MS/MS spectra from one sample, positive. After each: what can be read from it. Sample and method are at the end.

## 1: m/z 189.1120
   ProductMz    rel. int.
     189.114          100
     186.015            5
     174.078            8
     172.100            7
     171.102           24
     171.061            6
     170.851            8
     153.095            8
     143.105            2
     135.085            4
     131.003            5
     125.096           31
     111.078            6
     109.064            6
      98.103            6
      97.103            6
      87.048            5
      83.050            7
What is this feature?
C9H17O4+; most likely C9H16O4 as [M+H]+. No structure assigned. Confidence 0.89. Observed at 188 s.
Peaks:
  83.050 C5H7O+
  97.103 C7H13+ (C2H4O4 lost)
  109.064 C7H9O+ (C2H8O3 lost)
  125.096 C8H13O+ (CH2O2 + H2O lost)
  171.102 C9H15O3+ (H2O lost)
  189.114 C9H17O4+ (precursor)
Ranked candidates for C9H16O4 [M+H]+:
  Azelaic acid, O=C(O)CCCCCCCC(=O)O: 22%
  none of these: 78%

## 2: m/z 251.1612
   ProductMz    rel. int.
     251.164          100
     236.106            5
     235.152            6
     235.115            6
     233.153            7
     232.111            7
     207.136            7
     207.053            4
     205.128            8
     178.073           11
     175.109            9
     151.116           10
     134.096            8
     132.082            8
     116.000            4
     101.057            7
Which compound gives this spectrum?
Best ion formula, uncertain: C15H23O3+. This scan alone may not settle the call. Observed at 233 s.

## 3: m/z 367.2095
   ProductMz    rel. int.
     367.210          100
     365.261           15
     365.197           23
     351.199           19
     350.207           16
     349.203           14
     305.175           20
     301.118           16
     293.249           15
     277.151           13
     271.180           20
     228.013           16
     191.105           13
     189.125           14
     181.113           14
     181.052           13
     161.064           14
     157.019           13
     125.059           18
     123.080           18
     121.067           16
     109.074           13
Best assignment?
The ion is C18H32NaO6+. Another ion of the same compound would help confirm this. Observed at 197 s.

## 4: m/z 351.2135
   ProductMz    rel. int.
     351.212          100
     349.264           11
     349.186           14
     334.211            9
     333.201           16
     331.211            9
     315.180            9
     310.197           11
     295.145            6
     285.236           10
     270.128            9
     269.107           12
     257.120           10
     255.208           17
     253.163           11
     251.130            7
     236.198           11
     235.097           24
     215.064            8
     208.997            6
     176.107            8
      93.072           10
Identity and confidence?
Neutral losses: H2O to 333.201. Small ions: 93.072 C7H9+. Observed at 206 s.

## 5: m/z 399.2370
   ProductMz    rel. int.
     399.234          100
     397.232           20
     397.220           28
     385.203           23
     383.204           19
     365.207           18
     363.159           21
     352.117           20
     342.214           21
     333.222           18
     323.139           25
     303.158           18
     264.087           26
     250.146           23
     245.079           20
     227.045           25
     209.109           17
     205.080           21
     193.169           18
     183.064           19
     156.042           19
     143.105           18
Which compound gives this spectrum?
The ion is C19H36NaO7+. Another ion of the same compound would help confirm this. Much of the strong signal is not assigned to this ion. Observed at 238 s.

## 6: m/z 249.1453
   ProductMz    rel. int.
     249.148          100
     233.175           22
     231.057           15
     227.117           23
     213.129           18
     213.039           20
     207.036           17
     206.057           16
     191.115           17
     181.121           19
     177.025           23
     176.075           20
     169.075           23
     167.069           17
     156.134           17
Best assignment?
Best ion formula, uncertain: C13H22NaO3+. Another ion of the same compound would help confirm this. Much of the strong signal is not assigned to this ion. Observed at 205 s.

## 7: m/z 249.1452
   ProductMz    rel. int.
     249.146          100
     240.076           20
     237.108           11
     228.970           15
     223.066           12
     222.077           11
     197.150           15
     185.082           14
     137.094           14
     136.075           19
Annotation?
Best ion formula, uncertain: C13H22NaO3+. Another ion of the same compound would help confirm this. Observed at 209 s.

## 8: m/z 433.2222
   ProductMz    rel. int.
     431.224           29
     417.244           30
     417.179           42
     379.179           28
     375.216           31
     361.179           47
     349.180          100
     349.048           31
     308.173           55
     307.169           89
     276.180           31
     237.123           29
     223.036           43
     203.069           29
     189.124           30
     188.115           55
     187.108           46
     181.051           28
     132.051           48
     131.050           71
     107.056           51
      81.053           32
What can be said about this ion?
The ion is C24H33O7+. This scan alone may not settle the call. Much of the strong signal is not assigned to this ion. Observed at 217 s.

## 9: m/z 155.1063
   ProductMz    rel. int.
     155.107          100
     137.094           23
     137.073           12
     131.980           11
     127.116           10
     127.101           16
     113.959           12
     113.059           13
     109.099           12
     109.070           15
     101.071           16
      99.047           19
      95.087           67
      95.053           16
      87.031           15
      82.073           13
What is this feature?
C9H15O2+; most likely C9H14O2 as [M+H]+. No structure assigned. Observed at 224 s.

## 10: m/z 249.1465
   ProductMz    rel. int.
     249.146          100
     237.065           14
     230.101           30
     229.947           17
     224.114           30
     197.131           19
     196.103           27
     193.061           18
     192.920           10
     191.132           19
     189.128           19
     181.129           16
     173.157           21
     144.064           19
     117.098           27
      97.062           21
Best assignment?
Best ion formula, uncertain: C13H22NaO3+. Another ion of the same compound would help confirm this. Much of the strong signal is not assigned to this ion. Observed at 208 s.

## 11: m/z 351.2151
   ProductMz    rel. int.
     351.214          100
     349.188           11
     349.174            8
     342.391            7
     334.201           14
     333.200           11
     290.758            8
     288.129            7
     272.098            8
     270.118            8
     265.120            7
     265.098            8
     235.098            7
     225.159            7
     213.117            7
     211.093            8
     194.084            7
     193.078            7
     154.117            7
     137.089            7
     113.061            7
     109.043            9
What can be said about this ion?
Best ion formula, uncertain: C20H31O5+. This scan alone may not settle the call. Observed at 202 s.

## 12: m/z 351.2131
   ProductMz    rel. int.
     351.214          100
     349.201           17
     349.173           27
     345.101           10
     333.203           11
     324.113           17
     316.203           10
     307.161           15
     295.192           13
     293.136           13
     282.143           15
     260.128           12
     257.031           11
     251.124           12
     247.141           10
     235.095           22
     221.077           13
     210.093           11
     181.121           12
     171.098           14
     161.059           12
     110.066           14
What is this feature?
Best ion formula, uncertain: C20H31O5+. This scan alone may not settle the call. Observed at 203 s.

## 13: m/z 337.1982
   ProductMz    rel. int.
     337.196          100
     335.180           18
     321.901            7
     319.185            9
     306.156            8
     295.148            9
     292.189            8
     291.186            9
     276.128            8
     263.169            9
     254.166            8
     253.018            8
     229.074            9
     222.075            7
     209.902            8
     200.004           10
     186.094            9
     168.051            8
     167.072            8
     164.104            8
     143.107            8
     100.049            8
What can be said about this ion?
Best ion formula, uncertain: C15H25N6O3+. This scan alone may not settle the call. Observed at 237 s.

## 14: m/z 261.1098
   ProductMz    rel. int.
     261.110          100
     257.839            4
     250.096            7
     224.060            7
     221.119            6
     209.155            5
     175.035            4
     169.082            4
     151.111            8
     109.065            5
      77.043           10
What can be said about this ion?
The ion is C13H18NaO4+. Another ion of the same compound would help confirm this. Observed at 241 s.

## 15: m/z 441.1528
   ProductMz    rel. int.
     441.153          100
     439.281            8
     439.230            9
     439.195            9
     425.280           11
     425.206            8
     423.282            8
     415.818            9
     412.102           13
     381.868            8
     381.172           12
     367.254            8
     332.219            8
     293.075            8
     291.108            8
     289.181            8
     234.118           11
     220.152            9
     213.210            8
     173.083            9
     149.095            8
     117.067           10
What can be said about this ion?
The ion is C22H26NaO8+. Another ion of the same compound would help confirm this. Observed at 218 s.

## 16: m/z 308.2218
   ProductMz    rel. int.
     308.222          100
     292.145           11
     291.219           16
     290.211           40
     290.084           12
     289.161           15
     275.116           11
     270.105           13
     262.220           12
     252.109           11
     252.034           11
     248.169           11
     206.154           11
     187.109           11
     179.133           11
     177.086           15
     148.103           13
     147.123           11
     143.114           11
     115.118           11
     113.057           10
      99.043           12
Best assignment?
Best ion formula, uncertain: C18H30NO3+. Observed at 222 s.

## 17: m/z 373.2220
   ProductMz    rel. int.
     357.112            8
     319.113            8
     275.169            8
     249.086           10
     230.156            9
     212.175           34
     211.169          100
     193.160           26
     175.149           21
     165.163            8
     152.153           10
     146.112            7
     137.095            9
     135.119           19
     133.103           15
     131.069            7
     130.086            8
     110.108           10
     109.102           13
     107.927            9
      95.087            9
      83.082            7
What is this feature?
C19H33O7+; most likely C19H32O7 as [M+H]+. No structure assigned. Confidence 0.83. Observed at 188 s.
Peaks:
  95.087 C7H11+
  109.102 C8H13+
  131.069 C6H11O3+
  137.095 C9H13O+
  165.163 C12H21+
  175.149 C13H19+
  193.160 C13H21O+
  211.169 C13H23O2+

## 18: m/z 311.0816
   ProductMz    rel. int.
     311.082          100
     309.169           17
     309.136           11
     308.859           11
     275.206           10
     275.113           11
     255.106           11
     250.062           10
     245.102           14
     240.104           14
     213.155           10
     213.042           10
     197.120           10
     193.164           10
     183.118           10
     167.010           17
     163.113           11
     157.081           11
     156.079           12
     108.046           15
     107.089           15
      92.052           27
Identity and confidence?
[M+H]+ of C12H14N4O4S; a weak lead is Sulfadimethoxine, COc1cc(NS(=O)(=O)c2ccc(N)cc2)nc(OC)n1 or something close to it. Observed at 207 s.

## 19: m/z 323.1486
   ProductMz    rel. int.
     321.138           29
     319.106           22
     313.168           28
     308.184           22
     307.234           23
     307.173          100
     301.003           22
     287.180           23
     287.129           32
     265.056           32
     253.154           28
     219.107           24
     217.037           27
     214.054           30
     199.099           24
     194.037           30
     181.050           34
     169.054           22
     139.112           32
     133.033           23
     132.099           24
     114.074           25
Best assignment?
Neutral losses: 2 H2O to 287.129. Observed at 190 s.

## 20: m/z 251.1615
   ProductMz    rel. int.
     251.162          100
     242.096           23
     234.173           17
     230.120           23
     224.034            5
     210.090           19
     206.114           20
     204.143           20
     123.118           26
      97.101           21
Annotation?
Best ion formula, uncertain: C15H23O3+. This scan alone may not settle the call. Observed at 232 s.

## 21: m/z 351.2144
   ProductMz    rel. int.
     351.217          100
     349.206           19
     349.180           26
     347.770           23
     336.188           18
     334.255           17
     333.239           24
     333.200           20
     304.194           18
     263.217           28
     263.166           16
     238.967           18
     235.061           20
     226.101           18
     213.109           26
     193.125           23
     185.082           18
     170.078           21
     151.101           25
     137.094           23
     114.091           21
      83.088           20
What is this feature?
Best ion formula, uncertain: C20H31O5+. This scan alone may not settle the call. Much of the strong signal is not assigned to this ion. Observed at 208 s.

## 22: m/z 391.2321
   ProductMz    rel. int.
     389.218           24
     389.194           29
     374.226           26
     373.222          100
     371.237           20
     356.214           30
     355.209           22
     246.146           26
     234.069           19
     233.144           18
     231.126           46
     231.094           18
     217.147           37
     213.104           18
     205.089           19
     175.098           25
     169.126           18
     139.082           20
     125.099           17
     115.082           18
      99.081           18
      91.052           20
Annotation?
Best ion formula, uncertain: C20H33F2O5+. This scan alone may not settle the call. Observed at 233 s.

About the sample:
Source: Homo sapiens
MS platform: maXis
Preparation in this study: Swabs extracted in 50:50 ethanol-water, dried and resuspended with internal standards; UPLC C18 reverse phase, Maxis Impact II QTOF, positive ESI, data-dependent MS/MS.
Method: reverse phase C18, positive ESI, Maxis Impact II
Time: Week 8
Clinical group: healthy
Material: skin swab, armpit
Study: Lululemon clothes study
Repository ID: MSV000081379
